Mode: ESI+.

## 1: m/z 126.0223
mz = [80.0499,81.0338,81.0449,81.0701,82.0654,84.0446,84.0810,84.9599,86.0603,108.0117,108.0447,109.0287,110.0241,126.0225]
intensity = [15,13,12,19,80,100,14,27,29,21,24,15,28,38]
The ion is C2H8NO3S+. May be an in-source fragment. Much of the strong signal is not assigned to this ion. Observed at 3.5 min.

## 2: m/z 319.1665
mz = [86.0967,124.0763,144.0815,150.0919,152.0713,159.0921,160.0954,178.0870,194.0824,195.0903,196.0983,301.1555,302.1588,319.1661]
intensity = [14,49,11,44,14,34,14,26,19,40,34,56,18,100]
The ion is C17H23N2O4+. A better scan would help confirm this. Observed at 2.5 min.

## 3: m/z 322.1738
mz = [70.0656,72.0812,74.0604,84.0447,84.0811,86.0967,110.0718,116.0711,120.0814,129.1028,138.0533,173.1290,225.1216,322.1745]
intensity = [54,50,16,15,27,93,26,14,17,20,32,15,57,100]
Main product ions: 225.1216 C9H18N2NaO3+, 86.0967 C5H12N+. Likely formula C14H25N3O4 ([M+Na]+, ion C14H25N3NaO4+). Observed at 1.6 min.
Possible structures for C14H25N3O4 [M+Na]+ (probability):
Leu-Ala-Pro, CC(C)CC(N)C(=O)NC(C)C(=O)N1CCCC1C(=O)O (16%)
Ile-Ala-Pro, CCC(C)C(N)C(=O)NC(C)C(=O)N1CCCC1C(=O)O (15%)
none of these (69%)

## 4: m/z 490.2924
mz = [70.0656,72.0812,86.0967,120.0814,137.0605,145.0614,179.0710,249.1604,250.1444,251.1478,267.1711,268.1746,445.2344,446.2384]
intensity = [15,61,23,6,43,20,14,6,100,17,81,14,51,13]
Assigned ions: 445.2344 C24H33N2O6+, 267.1711 C14H23N2O3+, 250.1444 C14H20NO3+, 137.0605 C8H9O2+, 86.0967 C5H12N+, 72.0812 C4H10N+. Best ion formula, uncertain: C26H40N3O6+. Observed at 2.8 min.

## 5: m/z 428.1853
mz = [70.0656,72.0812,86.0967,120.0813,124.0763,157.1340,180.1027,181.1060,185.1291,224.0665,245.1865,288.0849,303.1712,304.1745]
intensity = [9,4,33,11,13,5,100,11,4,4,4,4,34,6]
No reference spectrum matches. Formula candidates: C19H30N3O6S+ (94% of fragment height). Low-mass fragments fit 157.1340 C8H17N2O+, 124.0763 C7H10NO+, 120.0813 C8H10N+, 86.0967 C5H12N+, 70.0656 C4H8N+. Observed at 2.7 min.

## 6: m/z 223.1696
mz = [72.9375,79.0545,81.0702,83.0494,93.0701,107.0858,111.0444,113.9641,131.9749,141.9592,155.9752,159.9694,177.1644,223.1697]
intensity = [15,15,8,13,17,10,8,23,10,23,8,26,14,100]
Best ion formula, uncertain: C14H23O2+. A better scan would help confirm this. Observed at 3.4 min.

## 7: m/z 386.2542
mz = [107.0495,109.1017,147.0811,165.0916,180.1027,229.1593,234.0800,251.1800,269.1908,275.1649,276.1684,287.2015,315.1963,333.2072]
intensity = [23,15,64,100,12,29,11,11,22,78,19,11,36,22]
Fragments: 275.1649 C17H23O3+, 165.0916 C10H13O2+. Best ion formula, uncertain: C20H36NO6+. Observed at 2.9 min.

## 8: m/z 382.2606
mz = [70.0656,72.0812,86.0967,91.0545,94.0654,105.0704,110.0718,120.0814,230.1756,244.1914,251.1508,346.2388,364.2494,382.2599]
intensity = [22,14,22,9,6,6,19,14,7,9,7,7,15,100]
Likely formula C21H35NO5 ([M+H]+, ion C21H36NO5+). A better scan would help confirm this. Observed at 2.2 min.

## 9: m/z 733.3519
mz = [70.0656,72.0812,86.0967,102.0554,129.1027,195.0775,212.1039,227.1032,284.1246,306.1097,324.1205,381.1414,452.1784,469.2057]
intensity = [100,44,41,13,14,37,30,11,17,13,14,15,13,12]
Best ion formula, uncertain: C33H49N8O11+. Observed at 2.4 min.

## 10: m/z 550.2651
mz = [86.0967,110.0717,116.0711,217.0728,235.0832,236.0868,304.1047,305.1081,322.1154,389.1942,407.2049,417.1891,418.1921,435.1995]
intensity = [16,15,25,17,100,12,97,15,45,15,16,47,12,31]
Likely formula C24H35N7O8 ([M+H]+, ion C24H36N7O8+). A better scan would help confirm this. Observed at 1.7 min.

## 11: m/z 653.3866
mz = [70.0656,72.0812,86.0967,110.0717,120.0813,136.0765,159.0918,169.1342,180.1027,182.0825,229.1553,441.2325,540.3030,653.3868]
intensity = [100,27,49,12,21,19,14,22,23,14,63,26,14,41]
Likely formula C29H54N6O9 ([M+Na]+, ion C29H54N6NaO9+). This ion alone may not settle the call. Observed at 2.6 min.

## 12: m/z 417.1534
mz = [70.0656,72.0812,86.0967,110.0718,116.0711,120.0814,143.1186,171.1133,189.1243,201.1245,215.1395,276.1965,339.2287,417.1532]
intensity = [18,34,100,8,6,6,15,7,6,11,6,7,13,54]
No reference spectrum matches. Formula: undetermined. Low-mass fragments fit 143.1186 C7H15N2O+, 110.0718 C5H8N3+, 86.0967 C5H12N+, 72.0812 C4H10N+, 70.0656 C4H8N+. Observed at 2.0 min.

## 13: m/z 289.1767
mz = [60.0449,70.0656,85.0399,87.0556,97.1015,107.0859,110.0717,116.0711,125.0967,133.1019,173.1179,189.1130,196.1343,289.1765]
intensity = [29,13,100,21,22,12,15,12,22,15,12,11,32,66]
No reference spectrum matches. Formula candidates: C13H25N2O5+ (95% of fragment height). Low-mass fragments fit 125.0967 C8H13O+, 97.1015 C7H13+, 87.0556 C3H7N2O+, 85.0399 C3H5N2O+, 60.0449 C2H6NO+. Observed at 2.4 min.

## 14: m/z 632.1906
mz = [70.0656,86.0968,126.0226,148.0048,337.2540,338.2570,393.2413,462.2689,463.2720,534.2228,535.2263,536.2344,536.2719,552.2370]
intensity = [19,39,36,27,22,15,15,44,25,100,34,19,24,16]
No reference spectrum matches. Formula: undetermined. Low-mass fragments fit 86.0968 C5H12N+, 70.0656 C4H8N+. Observed at 2.9 min.

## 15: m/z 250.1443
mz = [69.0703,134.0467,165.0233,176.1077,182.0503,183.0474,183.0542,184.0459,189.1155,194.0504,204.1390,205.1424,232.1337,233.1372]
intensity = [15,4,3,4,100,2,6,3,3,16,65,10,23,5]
Assigned ions: 232.1337 C14H18NO2+, 204.1390 C13H18NO+, 69.0703 C5H9+. The ion is C14H20NO3+. Observed at 3.6 min.

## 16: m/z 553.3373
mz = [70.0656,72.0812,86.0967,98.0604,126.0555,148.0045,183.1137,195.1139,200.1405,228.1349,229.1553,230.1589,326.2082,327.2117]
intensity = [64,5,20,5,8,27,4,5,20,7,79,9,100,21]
Assigned ions: 326.2082 C16H28N3O4+, 229.1553 C11H21N2O3+, 86.0967 C5H12N+, 70.0656 C4H8N+. Tentatively CCC(C)C(NC(=O)C(N)CC(N)=O)C(=O)N1CCCC1C(=O)N1CCCC1C(=O)NC(CC(C)C)C(=O)O or a related isomer (C26H44N6O7, [M+H]+). Class: Polypeptides. Observed at 2.5 min.
Possible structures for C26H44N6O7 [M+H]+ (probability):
CCC(C)C(NC(=O)C(N)CC(N)=O)C(=O)N1CCCC1C(=O)N1CCCC1C(=O)NC(CC(C)C)C(=O)O (30%)
CCC(C)C(NC(=O)C1CCCN1C(=O)C1CCCN1C(=O)C(NC(=O)C(N)CC(N)=O)C(C)CC)C(=O)O (in silico) (10%)
none of these (60%)

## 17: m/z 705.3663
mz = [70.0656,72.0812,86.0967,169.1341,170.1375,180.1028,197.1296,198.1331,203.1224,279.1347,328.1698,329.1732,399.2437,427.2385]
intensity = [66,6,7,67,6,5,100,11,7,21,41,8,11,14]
Main product ions: 197.1296 C10H17N2O2+, 169.1341 C9H17N2O+, 70.0656 C4H8N+. Likely formula C34H52N6O8S ([M+H]+, ion C34H53N6O8S+). Class: Polypeptides. Observed at 2.6 min.
Possible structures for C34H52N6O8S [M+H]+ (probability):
CSCCC(NC(=O)C(NC(=O)C1CCCN1)C(C)C)C(=O)NC(C(=O)N1CCCC1C(=O)NC(Cc1ccc(O)cc1)C(=O)O)C(C)C (in silico) (11%)
none of these (89%)

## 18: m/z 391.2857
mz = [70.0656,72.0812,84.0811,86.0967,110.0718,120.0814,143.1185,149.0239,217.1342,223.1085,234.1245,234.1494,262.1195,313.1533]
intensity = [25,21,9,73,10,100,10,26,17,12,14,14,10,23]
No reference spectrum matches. Formula: undetermined. Low-mass fragments fit 120.0814 C8H10N+, 110.0718 C5H8N3+, 86.0967 C5H12N+, 72.0812 C4H10N+, 70.0656 C4H8N+. Observed at 2.5 min.

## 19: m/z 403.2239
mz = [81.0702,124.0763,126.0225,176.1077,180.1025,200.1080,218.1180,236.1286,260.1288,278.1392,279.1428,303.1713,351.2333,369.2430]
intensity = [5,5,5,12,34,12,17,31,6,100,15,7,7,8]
Best ion formula, uncertain: C22H31N2O5+. This ion alone may not settle the call. Observed at 3.4 min.

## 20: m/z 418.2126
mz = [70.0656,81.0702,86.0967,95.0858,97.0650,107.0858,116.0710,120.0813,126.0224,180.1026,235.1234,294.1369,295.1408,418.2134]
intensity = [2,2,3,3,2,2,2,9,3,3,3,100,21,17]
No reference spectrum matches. Formula candidates: C25H28N3O3+ (89% of fragment height). Low-mass fragments fit 120.0813 C8H10N+. Observed at 3.2 min.

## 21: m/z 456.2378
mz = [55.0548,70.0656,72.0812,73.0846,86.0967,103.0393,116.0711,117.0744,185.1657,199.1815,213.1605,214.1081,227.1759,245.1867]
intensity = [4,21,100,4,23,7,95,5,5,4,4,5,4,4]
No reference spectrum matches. Formula: undetermined. Low-mass fragments fit 116.0711 C5H10NO2+, 103.0393 C4H7O3+, 86.0967 C5H12N+, 72.0812 C4H10N+, 70.0656 C4H8N+. Observed at 2.9 min.

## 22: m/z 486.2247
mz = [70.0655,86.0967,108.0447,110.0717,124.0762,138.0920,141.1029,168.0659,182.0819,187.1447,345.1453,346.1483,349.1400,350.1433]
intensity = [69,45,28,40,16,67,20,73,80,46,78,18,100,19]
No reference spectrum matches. Formula candidates: C25H32N3O7+ (96% of fragment height). Low-mass fragments fit 168.0659 C8H10NO3+, 138.0920 C8H12NO+, 110.0717 C5H8N3+, 86.0967 C5H12N+, 70.0655 C4H8N+. Observed at 3.0 min.

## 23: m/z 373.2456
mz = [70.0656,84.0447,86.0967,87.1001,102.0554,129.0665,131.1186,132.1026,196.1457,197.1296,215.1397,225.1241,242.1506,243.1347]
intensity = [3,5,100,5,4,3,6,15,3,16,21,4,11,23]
Fragments: 243.1347 C11H19N2O4+, 242.1506 C11H20N3O3+, 215.1397 C10H19N2O3+, 197.1296 C10H17N2O2+, 132.1026 C6H14NO2+, 86.0967 C5H12N+. Tentatively Gln-Leu-Ile, CCC(C)C(NC(=O)C(CC(C)C)NC(=O)C(N)CCC(N)=O)C(=O)O or a related isomer (C17H32N4O5, [M+H]+). Class: Carboxylic acids and derivatives. Observed at 2.3 min.

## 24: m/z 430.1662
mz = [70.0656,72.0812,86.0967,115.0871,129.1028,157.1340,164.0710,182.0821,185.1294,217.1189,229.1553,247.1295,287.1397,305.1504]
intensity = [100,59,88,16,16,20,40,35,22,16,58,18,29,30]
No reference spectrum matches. Formula candidates: C18H28N3O7S+ (100% of fragment height). Low-mass fragments fit 157.1340 C8H17N2O+, 129.1028 C6H13N2O+, 86.0967 C5H12N+, 72.0812 C4H10N+, 70.0656 C4H8N+. Observed at 1.7 min.

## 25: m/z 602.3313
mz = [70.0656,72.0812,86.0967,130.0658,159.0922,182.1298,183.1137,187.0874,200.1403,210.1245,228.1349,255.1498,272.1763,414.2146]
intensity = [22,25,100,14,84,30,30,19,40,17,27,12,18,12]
Peaks explained: 200.1403 C9H18N3O2+, 183.1137 C9H15N2O2+, 159.0922 C10H11N2+, 86.0967 C5H12N+. Best ion formula, uncertain: C29H44N7O7+. Observed at 2.6 min.

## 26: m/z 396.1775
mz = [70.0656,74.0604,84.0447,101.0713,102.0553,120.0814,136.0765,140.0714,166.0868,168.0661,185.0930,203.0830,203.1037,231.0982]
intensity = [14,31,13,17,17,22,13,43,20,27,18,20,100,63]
Main product ions: 231.0982 C9H15N2O5+, 203.1037 C8H15N2O4+, 168.0661 C8H10NO3+, 140.0714 C7H10NO2+, 120.0814 C8H10N+, 74.0604 C3H8NO+. Tentatively Thr-Glu-Phe, CC(O)C(N)C(=O)NC(CCC(=O)O)C(=O)NC(Cc1ccccc1)C(=O)O or a related isomer (C18H25N3O7, [M+H]+). Class: Carboxylic acids and derivatives. Observed at 1.7 min.
Possible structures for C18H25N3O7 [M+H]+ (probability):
Thr-Glu-Phe, CC(O)C(N)C(=O)NC(CCC(=O)O)C(=O)NC(Cc1ccccc1)C(=O)O (67%)
Glu-Thr-Phe, CC(O)C(NC(=O)C(N)CCC(=O)O)C(=O)NC(Cc1ccccc1)C(=O)O (7%)
none of these (26%)

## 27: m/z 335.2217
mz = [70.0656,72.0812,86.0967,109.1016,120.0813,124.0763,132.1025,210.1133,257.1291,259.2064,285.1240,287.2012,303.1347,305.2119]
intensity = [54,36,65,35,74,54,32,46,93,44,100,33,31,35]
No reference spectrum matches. Formula: undetermined. Mass differences fit CH2O to 305.2119. Low-mass fragments fit 124.0763 C7H10NO+, 120.0813 C8H10N+, 86.0967 C5H12N+, 72.0812 C4H10N+, 70.0656 C4H8N+. Observed at 3.2 min.

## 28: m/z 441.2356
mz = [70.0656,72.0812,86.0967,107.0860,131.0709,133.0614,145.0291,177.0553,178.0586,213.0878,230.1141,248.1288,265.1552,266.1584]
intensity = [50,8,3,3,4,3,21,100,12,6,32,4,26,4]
Main product ions: 177.0553 C10H9O3+, 70.0656 C4H8N+. Likely formula C20H32N4O7 ([M+H]+, ion C20H33N4O7+). Observed at 3.2 min.

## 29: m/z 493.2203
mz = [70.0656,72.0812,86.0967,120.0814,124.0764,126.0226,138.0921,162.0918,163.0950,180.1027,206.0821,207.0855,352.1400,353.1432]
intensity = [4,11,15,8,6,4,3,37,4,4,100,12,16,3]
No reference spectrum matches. Formula: undetermined. Low-mass fragments fit 124.0764 C7H10NO+, 120.0814 C8H10N+, 86.0967 C5H12N+, 72.0812 C4H10N+. Observed at 2.8 min.

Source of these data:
Source: Mus musculus
Acquired on: Q-Exactive
Preparation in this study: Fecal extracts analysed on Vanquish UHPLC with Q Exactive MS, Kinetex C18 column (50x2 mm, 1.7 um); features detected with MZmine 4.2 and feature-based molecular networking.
Sample metadata: material: feces; genotype: Apoe knockout
Project: ApoEKO IHC mousegut
Accession: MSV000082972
